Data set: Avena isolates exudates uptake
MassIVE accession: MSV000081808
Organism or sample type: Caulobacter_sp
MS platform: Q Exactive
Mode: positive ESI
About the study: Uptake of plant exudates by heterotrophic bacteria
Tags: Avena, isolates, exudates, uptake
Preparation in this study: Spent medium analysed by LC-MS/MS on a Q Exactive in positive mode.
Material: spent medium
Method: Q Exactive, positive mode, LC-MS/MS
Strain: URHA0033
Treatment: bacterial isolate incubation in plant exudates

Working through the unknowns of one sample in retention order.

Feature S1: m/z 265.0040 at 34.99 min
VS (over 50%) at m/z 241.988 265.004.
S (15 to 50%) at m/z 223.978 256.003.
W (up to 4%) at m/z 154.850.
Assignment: Reads as iron adduct ion (FeC10H11NO4+). (p = 0.57)

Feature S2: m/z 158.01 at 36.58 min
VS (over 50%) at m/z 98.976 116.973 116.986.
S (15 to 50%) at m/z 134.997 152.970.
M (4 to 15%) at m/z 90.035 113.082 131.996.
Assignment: Reads as inorganic or metal-containing ion. (p = 0.80)

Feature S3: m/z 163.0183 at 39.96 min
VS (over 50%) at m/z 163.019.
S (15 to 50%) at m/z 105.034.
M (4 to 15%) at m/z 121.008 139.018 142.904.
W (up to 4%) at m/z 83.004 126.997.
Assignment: No annotation.

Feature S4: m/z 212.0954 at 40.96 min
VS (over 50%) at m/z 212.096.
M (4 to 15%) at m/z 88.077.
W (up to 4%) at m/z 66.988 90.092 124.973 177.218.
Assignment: Low-mass fragments fit 90.092 C4H12NO+, 88.077 C4H10NO+.

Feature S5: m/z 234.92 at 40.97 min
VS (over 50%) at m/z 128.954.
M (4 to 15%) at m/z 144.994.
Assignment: Reads as inorganic or metal-containing ion. (p = 0.65)

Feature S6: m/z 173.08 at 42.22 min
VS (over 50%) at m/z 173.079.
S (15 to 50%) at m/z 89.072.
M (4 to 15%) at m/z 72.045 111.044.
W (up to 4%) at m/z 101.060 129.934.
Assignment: Low-mass fragments fit 111.044 C6H7O2+.

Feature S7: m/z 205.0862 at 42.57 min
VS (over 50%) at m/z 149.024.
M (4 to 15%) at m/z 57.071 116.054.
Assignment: No confident match or formula.
